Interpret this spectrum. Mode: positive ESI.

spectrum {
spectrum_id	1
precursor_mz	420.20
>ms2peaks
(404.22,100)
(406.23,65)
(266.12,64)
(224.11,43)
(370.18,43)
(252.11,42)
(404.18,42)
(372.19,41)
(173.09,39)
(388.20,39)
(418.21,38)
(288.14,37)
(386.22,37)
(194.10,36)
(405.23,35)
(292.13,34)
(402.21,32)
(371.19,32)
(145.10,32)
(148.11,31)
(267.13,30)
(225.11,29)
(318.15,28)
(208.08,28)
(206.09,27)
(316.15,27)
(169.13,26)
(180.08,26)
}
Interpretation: Tentative composition C22H30NO7+. The call may need more than this one scan. Observed at 176 s.

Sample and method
Species: Cyanobacteria
Acquired on: maXis
Preparation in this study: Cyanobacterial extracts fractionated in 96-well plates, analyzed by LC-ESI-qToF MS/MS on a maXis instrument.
Run details: method: LC-ESI-qToF MS/MS, maXis
Title: Cyanobacteria
